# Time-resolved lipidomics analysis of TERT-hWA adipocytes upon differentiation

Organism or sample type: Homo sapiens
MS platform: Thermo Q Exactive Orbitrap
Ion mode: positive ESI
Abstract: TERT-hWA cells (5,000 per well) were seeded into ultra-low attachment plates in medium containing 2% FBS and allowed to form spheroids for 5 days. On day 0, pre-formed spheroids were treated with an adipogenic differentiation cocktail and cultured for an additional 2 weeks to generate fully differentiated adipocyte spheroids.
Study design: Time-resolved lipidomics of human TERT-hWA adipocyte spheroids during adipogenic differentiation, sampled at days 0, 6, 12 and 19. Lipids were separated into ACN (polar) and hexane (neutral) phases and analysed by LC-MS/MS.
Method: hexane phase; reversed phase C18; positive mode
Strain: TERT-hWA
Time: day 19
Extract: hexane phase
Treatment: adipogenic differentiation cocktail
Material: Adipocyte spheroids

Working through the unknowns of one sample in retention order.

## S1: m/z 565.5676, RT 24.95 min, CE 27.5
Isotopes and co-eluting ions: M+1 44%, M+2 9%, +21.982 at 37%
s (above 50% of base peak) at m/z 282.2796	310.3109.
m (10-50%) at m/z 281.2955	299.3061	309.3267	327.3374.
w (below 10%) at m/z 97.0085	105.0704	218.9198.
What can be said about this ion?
[M+H]+ of C36H72N2O2; probably N-[2-(hexadecanoylamino)ethyl]octadecanamide, CCCCCCCCCCCCCCCCCC(=O)NCCNC(=O)CCCCCCCCCCCCCCC or a near isomer.
Peaks:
  105.0704: C8H9+
  281.2955: C18H37N2+
  282.2796: C18H36NO+
  299.3061: C18H39N2O+
  309.3267: C20H41N2+
  310.3109: C20H40NO+
  327.3374: C20H43N2O+
Structure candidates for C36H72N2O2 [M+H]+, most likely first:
  N-[2-(hexadecanoylamino)ethyl]octadecanamide, CCCCCCCCCCCCCCCCCC(=O)NCCNC(=O)CCCCCCCCCCCCCCC 72%
  not listed 28%

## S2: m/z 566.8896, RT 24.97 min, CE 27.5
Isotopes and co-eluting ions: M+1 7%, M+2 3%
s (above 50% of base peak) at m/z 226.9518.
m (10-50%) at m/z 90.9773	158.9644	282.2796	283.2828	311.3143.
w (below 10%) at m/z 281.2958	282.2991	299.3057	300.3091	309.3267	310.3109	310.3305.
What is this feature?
Probably not a sample metabolite as such: salt cluster ion, C8O8F12Na5+.

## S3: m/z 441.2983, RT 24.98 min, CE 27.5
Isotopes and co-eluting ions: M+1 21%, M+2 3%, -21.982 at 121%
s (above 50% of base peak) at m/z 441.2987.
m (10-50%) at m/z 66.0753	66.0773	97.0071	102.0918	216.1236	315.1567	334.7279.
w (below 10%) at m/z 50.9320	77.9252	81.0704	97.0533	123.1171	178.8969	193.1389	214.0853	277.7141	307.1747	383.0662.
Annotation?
Ion formula probably C26H42NaO4+. This scan alone may not settle the call.

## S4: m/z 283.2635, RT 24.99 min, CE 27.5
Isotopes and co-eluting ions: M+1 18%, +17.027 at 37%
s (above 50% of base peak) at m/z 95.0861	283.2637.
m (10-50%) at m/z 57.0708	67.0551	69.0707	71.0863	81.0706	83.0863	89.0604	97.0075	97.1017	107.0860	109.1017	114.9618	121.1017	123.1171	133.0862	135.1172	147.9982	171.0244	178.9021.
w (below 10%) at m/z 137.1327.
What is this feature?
Likely formula C18H34O2 ([M+H]+, ion C18H35O2+).
Peaks:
  57.0708: C4H9+
  67.0551: C5H7+
  69.0707: C5H9+
  71.0863: C5H11+
  81.0706: C6H9+
  83.0863: C6H11+
  95.0861: C7H11+
  97.1017: C7H13+
  107.0860: C8H11+
  109.1017: C8H13+
  121.1017: C9H13+
  123.1171: C9H15+
  135.1172: C10H15+
  137.1327: C10H17+
  283.2637: precursor

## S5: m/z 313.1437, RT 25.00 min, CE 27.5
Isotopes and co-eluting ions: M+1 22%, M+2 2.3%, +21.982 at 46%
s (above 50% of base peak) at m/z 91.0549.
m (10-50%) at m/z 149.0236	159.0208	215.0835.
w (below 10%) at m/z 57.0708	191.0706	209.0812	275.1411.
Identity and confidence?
[M+H]+ of C19H20O4; probably Benzyl butyl phthalate, CCCCOC(=O)c1ccccc1C(=O)OCc1ccccc1 or a near isomer.
Peaks:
  57.0708: C4H9+
  91.0549: C7H7+
  149.0236: C8H5O3+
  191.0706: C11H11O3+
  209.0812: C11H13O4+
Structure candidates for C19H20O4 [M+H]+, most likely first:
  Benzyl butyl phthalate, CCCCOC(=O)c1ccccc1C(=O)OCc1ccccc1 83%
  not listed 17%

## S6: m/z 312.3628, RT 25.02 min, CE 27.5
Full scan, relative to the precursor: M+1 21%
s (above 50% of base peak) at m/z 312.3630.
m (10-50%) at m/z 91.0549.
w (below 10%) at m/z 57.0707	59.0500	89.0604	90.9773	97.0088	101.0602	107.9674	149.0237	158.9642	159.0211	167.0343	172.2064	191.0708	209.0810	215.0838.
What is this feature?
Fragments with one fitting formula: 172.2064 C11H26N+, 91.0549 C7H7+. Often a marker: 91.0549 (benzyl or tropylium); isomers are possible.

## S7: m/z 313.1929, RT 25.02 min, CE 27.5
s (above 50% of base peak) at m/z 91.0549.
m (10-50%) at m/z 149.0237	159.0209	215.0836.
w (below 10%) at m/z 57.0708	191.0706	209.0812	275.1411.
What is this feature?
Ranked ion formulas (unconfirmed): C17H30O3P+, score 0.40. Fragments with one fitting formula: 91.0549 C7H7+. Often a marker: 91.0549 (benzyl or tropylium); isomers are possible. The spectrum may be mixed.

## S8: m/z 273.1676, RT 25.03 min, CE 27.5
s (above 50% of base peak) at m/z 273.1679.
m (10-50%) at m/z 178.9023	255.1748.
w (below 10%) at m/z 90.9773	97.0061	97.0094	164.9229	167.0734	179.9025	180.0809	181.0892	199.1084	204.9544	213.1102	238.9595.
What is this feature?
Composition C12H26NaO5+; not identified further. Another ion of the same compound would help confirm this. The spectrum may be mixed.

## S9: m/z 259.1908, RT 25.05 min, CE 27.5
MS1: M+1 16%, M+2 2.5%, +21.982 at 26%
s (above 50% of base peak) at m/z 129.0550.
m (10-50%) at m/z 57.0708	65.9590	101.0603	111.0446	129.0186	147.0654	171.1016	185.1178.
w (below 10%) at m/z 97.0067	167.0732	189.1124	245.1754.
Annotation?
Likely formula C14H26O4 ([M+H]+, ion C14H27O4+).
Peaks:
  57.0708: C4H9+
  101.0603: C5H9O2+
  111.0446: C6H7O2+
  129.0550: C6H9O3+
  147.0654: C6H11O4+
  171.1016: C9H15O3+
  185.1178: C10H17O3+
  189.1124: C9H17O4+
  245.1754: C13H25O4+
Structure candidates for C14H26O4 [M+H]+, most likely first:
  Diisobutyl adipate, CC(C)COC(=O)CCCCC(=O)OCC(C)C 30%
  dibutyladipate, CCCCOC(=O)CCCCC(=O)OCCCC 21%
  not listed 49%

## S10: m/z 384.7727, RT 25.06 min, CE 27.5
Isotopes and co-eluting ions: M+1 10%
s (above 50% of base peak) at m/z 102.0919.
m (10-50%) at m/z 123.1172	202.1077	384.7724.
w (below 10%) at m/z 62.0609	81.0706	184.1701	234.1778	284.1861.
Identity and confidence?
Fragments with one fitting formula: 123.1172 C9H15+, 102.0919 C5H12NO+, 81.0706 C6H9+.

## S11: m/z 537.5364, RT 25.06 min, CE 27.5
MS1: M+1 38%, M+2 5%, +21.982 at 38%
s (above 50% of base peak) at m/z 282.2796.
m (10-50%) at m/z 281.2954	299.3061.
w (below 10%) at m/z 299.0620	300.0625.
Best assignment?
[M+H]+ of C34H68N2O2; probably N-[2-(hexadecanoylamino)ethyl]hexadecanamide, CCCCCCCCCCCCCCCC(=O)NCCNC(=O)CCCCCCCCCCCCCCC or a near isomer.
Peaks:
  281.2954: C18H37N2+
  282.2796: C18H36NO+
  299.3061: C18H39N2O+
Structure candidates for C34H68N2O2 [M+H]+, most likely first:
  N-[2-(hexadecanoylamino)ethyl]hexadecanamide, CCCCCCCCCCCCCCCC(=O)NCCNC(=O)CCCCCCCCCCCCCCC 73%
  2-hexyl-N-[2-(2-hexyldecanoylamino)ethyl]decanamide, CCCCCCCCC(CCCCCC)C(=O)NCCNC(=O)C(CCCCCC)CCCCCCCC 4%
  not listed 23%

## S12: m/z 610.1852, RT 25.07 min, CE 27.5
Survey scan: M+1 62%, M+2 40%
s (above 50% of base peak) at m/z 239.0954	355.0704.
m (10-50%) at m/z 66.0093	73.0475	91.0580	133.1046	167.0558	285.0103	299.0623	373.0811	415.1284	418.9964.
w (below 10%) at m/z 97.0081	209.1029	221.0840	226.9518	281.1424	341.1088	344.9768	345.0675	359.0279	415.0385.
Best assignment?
Reads as siloxane background ion.

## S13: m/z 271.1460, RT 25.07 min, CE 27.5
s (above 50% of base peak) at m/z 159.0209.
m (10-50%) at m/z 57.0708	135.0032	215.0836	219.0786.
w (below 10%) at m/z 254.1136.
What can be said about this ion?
Likely formula C14H23O3P ([M+H]+, ion C14H24O3P+). Class: Benzene and substituted derivatives. This scan alone may not settle the call. The spectrum may be mixed.
Peaks:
  57.0708: C4H9+
  159.0209: C6H8O3P+
  215.0836: C10H16O3P+
Structure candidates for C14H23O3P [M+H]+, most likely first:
  (2,4-ditert-butylphenyl) dihydrogen phosphite, CC(C)(C)c1ccc(OP(O)O)c(C(C)(C)C)c1 29%
  not listed 71%

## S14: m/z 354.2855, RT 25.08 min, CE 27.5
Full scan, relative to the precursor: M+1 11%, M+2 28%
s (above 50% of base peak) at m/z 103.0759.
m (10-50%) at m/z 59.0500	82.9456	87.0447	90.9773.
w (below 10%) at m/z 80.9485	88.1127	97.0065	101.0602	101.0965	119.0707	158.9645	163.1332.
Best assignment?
[M+NH4]+ of C17H36O6; best candidate, uncertain: CCCCOCCOCCOCOCCOCCOCCCC.
Peaks:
  59.0500: C3H7O+
  87.0447: C4H7O2+
  101.0602: C5H9O2+
  101.0965: C6H13O+
  103.0759: C5H11O2+
  119.0707: C5H11O3+
  163.1332: C8H19O3+
Structure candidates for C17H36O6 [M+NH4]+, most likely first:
  CCCCOCCOCCOCOCCOCCOCCCC 61%
  not listed 39%

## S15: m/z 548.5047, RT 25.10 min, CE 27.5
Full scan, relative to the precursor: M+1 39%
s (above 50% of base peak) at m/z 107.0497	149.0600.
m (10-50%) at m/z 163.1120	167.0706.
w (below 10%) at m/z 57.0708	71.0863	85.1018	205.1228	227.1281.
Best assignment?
[M+NH4]+ of C35H62O3; probably Irganox 1076, CCCCCCCCCCCCCCCCCCOC(=O)CCc1cc(C(C)(C)C)c(O)c(C(C)(C)C)c1 or a near isomer.
Peaks:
  57.0708: C4H9+
  71.0863: C5H11+
  85.1018: C6H13+
  107.0497: C7H7O+
  149.0600: C9H9O2+
  163.1120: C11H15O+
  167.0706: C9H11O3+
  205.1228: C13H17O2+
Structure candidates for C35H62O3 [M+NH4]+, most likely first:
  Irganox 1076, CCCCCCCCCCCCCCCCCCOC(=O)CCc1cc(C(C)(C)C)c(O)c(C(C)(C)C)c1 83%
  not listed 17%
